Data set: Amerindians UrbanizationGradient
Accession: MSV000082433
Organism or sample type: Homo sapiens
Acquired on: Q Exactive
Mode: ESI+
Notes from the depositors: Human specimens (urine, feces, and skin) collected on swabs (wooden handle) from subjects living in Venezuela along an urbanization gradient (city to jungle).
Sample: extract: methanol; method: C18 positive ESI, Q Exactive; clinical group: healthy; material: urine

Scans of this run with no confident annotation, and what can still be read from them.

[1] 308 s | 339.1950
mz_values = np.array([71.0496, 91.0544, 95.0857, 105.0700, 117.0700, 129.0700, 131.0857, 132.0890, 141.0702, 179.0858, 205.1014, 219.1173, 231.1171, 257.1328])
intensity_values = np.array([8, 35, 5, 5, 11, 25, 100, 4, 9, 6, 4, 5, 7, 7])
C22H27O3+; most likely C22H26O3 as [M+H]+. No structure assigned. (p = 0.76)

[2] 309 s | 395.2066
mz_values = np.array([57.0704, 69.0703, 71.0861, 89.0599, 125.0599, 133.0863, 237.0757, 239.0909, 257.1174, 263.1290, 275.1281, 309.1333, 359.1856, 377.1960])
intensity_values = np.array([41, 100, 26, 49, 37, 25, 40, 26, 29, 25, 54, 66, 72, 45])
Neutral losses: H2O to 377.1960, 2 H2O to 359.1856. Tentatively CCC(C)C(=O)C1=C(O)C(O)(CC=C(C)C)C(O)(C(=O)C=CC(C)(C)O)C1=O or a related isomer (C21H30O7, [M+H]+). (p = 0.50).
Ranked candidates for C21H30O7 [M+H]+: 0.30 CC(C)=CCC1(O)C(=O)C(C(=O)CC(C)C)=C(O)C1(O)C(=O)C=CC(C)(C)O | 0.23 CCC(C)C(=O)C1=C(O)C(O)(CC=C(C)C)C(O)(C(=O)C=CC(C)(C)O)C1=O | 0.05 CC(C)=CC1OC(C)(C)C2CC3(O)C(=O)C(C(=O)CC(C)C)=C(O)C3(O)C12O | 0.42 none of these

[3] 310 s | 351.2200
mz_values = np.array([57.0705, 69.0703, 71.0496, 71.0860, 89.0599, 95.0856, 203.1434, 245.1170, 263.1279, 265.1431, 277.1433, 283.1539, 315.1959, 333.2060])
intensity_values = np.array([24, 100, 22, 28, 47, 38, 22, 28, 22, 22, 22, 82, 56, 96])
Small ions: 95.0856 C7H11+, 89.0599 C4H9O2+, 71.0860 C5H11+, 71.0496 C4H7O+, 69.0703 C5H9+, 57.0705 C4H9+. Commonly read as 89.0599 (polyethylene glycol unit), though other structures fit. No formula scored well. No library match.

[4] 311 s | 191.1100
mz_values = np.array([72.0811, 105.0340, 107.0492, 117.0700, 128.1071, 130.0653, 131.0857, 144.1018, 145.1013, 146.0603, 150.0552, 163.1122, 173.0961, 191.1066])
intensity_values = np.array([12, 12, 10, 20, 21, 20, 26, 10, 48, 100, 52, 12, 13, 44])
No formula scored well. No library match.

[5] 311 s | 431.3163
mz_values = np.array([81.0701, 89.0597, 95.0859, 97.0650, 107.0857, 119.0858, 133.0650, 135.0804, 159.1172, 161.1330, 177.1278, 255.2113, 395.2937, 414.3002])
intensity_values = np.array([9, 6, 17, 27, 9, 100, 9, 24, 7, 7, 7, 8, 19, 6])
Likely CC(CCCC(C)C1CCC2C3C(O)CC4=CC(=O)CCC4(C)C3CCC12C)C(=O)O or a close isomer (C27H42O4, [M+H]+). Class: Steroids and steroid derivatives. (p = 0.76).
Ranked candidates for C27H42O4 [M+H]+: 0.49 CC(CCCC(C)C1CCC2C3C(O)CC4=CC(=O)CCC4(C)C3CCC12C)C(=O)O | 0.51 none of these

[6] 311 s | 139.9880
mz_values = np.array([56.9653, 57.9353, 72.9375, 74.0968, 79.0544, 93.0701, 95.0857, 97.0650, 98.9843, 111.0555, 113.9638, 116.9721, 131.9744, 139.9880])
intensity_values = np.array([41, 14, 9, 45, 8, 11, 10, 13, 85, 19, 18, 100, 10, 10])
Reads as inorganic or metal-containing ion. A better scan would help confirm this. (p = 0.78)

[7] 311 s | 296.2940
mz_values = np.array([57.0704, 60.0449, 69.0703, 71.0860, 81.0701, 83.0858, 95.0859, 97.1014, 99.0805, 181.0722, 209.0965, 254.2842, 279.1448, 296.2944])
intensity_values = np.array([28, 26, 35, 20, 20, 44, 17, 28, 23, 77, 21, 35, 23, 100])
Neutral losses: C2H2O to 254.2842. The ion is C19H38NO+. (p = 0.98)

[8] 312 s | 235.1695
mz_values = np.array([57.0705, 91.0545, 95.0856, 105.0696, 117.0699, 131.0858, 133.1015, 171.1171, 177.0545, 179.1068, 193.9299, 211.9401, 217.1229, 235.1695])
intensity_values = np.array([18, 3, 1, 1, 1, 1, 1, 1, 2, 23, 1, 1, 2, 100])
Neutral losses: C4H8 to 179.1068. Tentatively 3,5-Ditert-butyl-4-hydroxybenzaldehyde, CC(C)(C)c1cc(C=O)cc(C(C)(C)C)c1O or a related isomer (C15H22O2, [M+H]+). (p = 0.55).
Ranked candidates for C15H22O2 [M+H]+: 0.42 3,5-Ditert-butyl-4-hydroxybenzaldehyde, CC(C)(C)c1cc(C=O)cc(C(C)(C)C)c1O | 0.06 3,5-Di-tert-butylsalicylaldehyde, CC(C)(C)c1cc(C=O)c(O)c(C(C)(C)C)c1 | 0.52 none of these

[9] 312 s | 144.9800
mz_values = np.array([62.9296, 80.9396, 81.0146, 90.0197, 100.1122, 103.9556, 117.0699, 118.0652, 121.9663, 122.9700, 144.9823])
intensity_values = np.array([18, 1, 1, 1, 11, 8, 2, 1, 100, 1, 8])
Reads as inorganic or metal-containing ion. A better scan would help confirm this. (p = 0.74)

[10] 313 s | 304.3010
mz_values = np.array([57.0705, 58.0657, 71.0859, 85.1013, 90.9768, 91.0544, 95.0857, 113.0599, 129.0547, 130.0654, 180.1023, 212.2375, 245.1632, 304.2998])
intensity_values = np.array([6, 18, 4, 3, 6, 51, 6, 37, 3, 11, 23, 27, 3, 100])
Best ion formula, uncertain: C21H38N+. (p = 0.90)

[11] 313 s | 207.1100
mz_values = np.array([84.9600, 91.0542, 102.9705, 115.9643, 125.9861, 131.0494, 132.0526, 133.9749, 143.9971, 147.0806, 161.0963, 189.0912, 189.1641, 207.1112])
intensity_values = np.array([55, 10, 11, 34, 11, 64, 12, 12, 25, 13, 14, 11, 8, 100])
Best ion formula, uncertain: C9H16N2NaO2+. This ion alone may not settle the call. Much of the strong signal is not assigned to this ion.

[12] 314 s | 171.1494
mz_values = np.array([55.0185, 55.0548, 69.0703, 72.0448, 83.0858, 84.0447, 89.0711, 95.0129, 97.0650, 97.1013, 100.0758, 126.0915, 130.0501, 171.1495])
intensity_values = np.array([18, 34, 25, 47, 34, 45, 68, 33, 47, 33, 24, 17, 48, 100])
Neutral losses: C2H7N to 126.0915. C9H19N2O+; most likely C9H18N2O as [M+H]+. No structure assigned. (p = 0.72)

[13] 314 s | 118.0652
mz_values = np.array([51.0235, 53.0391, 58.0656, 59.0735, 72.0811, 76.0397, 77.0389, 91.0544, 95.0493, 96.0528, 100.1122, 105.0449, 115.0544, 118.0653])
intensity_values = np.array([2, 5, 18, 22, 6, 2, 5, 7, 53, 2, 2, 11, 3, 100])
Neutral losses: HCN to 91.0544. The ion is C8H8N+.

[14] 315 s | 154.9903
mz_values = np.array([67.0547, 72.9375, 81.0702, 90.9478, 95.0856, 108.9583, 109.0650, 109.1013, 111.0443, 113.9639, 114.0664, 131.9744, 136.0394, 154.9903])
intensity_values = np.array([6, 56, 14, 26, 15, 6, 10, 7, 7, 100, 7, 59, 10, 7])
Reads as inorganic or metal-containing ion. (p = 0.80)

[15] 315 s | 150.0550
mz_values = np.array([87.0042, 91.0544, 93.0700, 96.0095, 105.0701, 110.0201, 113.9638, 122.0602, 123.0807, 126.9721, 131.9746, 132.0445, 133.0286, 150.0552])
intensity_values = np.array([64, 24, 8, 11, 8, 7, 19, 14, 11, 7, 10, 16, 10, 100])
Neutral losses: NH3 to 133.0286, H2O to 132.0445, CO to 122.0602. The ion is C8H8NO2+.
